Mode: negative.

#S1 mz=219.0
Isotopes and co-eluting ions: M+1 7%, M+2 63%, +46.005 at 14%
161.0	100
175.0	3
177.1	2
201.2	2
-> Reads as inorganic or metal-containing ion. Eluted at 16.2 min. Collision energy 35.

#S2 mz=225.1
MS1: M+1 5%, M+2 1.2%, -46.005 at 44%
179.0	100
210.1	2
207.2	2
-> Ion formula probably C7H13O8-. A better scan would help confirm this. Eluted at 16.3 min. Collision energy 35.

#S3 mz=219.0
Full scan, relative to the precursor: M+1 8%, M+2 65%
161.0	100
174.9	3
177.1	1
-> Ion formula probably C8H5Cl2O3-. A better scan would help confirm this. Eluted at 16.3 min. Collision energy 35.

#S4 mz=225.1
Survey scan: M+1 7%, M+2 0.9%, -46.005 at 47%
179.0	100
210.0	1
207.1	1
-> Ion formula probably C7H13O8-. A better scan would help confirm this. Eluted at 16.3 min. Collision energy 35.

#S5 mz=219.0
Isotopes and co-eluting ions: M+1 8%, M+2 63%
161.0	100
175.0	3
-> Ion formula probably C8H5Cl2O3-. Eluted at 16.3 min. Collision energy 35.

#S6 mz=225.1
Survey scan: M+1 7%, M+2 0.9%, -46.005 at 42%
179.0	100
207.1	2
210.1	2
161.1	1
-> Ion formula probably C7H13O8-. A better scan would help confirm this. Eluted at 16.3 min. Collision energy 35.

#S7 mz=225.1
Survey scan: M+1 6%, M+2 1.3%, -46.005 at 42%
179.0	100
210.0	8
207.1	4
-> Ion formula probably C7H13O8-. A better scan would help confirm this. Eluted at 16.4 min. Collision energy 35.

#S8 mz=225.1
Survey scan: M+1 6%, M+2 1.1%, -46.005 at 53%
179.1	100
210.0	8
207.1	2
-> Ion formula probably C7H13O8-. A better scan would help confirm this. Eluted at 16.5 min. Collision energy 35.

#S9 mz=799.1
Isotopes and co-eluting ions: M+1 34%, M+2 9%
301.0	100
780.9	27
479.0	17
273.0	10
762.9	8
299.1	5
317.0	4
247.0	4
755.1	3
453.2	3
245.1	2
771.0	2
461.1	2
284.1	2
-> Ion formula probably C34H23O23-. Eluted at 16.5 min. Collision energy 35.

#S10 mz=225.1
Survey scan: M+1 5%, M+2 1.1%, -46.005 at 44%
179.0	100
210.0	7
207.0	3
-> Ion formula probably C7H13O8-. A better scan would help confirm this. Eluted at 16.5 min. Collision energy 35.

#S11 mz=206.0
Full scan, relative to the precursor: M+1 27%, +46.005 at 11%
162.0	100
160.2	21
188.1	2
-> Ion formula probably C10H8NO4-. A better scan would help confirm this. Eluted at 16.5 min. Collision energy 35.

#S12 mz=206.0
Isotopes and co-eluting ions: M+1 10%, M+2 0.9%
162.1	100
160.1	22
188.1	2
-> Ion formula probably C10H8NO4-. A better scan would help confirm this. Eluted at 16.5 min. Collision energy 35.

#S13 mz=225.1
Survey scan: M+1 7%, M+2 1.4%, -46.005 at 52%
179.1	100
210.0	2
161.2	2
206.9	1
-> Ion formula probably C7H13O8-. A better scan would help confirm this. Eluted at 16.6 min. Collision energy 35.

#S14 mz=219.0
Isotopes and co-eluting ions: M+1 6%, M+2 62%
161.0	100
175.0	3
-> Ion formula C8H5Cl2O3-; adduct and structure open. A better scan would help confirm this. Eluted at 16.6 min. Collision energy 35.

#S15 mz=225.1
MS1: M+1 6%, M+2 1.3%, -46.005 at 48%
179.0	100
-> Ion formula probably C7H13O8-. A better scan would help confirm this. Eluted at 16.7 min. Collision energy 35.

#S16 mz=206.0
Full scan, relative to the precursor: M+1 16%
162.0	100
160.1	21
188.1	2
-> Ion formula probably C10H8NO4-. A better scan would help confirm this. Eluted at 16.7 min. Collision energy 35.

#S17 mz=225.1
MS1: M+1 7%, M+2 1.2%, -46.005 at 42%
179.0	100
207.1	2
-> Ion formula probably C7H13O8-. A better scan would help confirm this. Eluted at 16.7 min. Collision energy 35.

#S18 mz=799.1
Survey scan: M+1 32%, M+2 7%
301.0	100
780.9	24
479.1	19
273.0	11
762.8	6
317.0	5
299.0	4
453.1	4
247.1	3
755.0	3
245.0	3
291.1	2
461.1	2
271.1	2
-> Ion formula probably C34H23O23-. Eluted at 16.7 min. Collision energy 35.
Chance of each structure for C34H24O23 [M-H]-: O=C1OCC(O)C(C2OC(=O)c3cc(O)c(O)c(O)c3-c3c(cc(O)c(O)c3O)C(=O)OC2C(=O)O)OC(=O)c2cc(O)c(O)c(O)c2-c2c1cc(O)c(O)c2O 7%; O=C1OC2C3OC(=O)c4cc(O)c(O)c(O)c4-c4c(cc(O)c(O)c4O)C(=O)OCC(O3)C(OC(=O)c3cc(O)c(O)c4c3C3C1=CC(=O)C(O)(O)C3(O)O4)C2O 3%; something else 90%

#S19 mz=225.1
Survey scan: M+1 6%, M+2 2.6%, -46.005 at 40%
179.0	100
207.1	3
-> Ion formula probably C7H13O8-. A better scan would help confirm this. Eluted at 16.7 min. Collision energy 35.

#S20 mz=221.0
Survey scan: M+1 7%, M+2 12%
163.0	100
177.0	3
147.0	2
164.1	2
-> Ion formula C8H5Cl2O3-; adduct and structure open. What was isolated is the M+2 isotope of that ion. Eluted at 16.8 min. Collision energy 35.

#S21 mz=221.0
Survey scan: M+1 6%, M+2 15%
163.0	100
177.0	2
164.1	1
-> Ion formula C8H5Cl2O3-; adduct and structure open. What was isolated is the M+2 isotope of that ion. Eluted at 16.9 min. Collision energy 35.

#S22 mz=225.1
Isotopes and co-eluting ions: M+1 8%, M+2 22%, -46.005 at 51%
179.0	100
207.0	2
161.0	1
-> Ion formula probably C7H13O8-. A better scan would help confirm this. Eluted at 16.9 min. Collision energy 35.

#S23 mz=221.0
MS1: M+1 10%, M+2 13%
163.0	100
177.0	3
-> Ion formula probably C8H5Cl2O3-. What was isolated is the M+2 isotope of that ion. Eluted at 16.9 min. Collision energy 35.

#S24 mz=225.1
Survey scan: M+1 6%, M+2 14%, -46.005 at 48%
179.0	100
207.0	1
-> Ion formula probably C7H13O8-. A better scan would help confirm this. Eluted at 16.9 min. Collision energy 35.

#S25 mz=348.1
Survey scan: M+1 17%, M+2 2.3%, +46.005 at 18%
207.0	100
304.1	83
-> [M-H]- of C16H19N3O4S; a weak lead is Ampicillin, CC1(C)SC2C(NC(=O)C(N)c3ccccc3)C(=O)N2C1C(=O)O or something close to it. A better scan would help confirm this. Eluted at 16.9 min. Collision energy 35.
Chance of each structure for C16H19N3O4S [M-H]-: Ampicillin, CC1(C)SC2C(NC(=O)C(N)c3ccccc3)C(=O)N2C1C(=O)O 56%; CC1(C)SC2CN(NC(=O)Cc3ccccc3)C(=O)N2C1C(=O)O 6%; Penicillin T, CC1(C)SC2C(NC(=O)Cc3ccc(N)cc3)C(=O)N2C1C(=O)O 6%; cephradine, CC1=C(C(=O)O)N2C(=O)C(NC(=O)C(N)C3=CCC=CC3)C2SC1 4%; something else 28%

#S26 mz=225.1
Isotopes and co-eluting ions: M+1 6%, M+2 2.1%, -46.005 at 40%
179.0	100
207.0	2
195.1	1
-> Ion formula probably C7H13O8-. A better scan would help confirm this. Eluted at 17.0 min. Collision energy 35.

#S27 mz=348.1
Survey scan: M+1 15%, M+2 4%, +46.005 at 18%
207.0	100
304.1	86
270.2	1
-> Ion formula probably C16H18N3O4S-. A better scan would help confirm this. Eluted at 17.0 min. Collision energy 35.

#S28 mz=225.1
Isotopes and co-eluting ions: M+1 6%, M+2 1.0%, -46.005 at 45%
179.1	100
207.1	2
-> Ion formula probably C7H13O8-. Eluted at 17.3 min. Collision energy 35.

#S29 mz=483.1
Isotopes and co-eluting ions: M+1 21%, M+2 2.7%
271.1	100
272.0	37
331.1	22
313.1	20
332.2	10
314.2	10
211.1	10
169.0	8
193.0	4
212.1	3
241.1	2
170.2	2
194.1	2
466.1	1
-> [M-H]- of C20H20O14; a weak lead is O=C(OCC1OC(OC(=O)c2cc(O)c(O)c(O)c2)C(O)C(O)C1O)c1cc(O)c(O)c(O)c1 or something close to it. Eluted at 17.3 min. Collision energy 35.
Chance of each structure for C20H20O14 [M-H]-: O=C(OCC1OC(OC(=O)c2cc(O)c(O)c(O)c2)C(O)C(O)C1O)c1cc(O)c(O)c(O)c1 44%; O=CC(O)(COC(=O)c1cc(O)c(O)c(O)c1)C(O)C(O)COC(=O)c1cc(O)c(O)c(O)c1 4%; something else 52%

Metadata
Listed for the study as a whole: Jatropha curcas, blank sample
Mass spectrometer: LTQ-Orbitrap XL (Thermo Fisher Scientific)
Run details: isolate: KDRI2022_SE15_JC0001; organism: Jatropha curcas; tissue: fruit; dev stage: stage 1 (female flower-buds)
Dataset: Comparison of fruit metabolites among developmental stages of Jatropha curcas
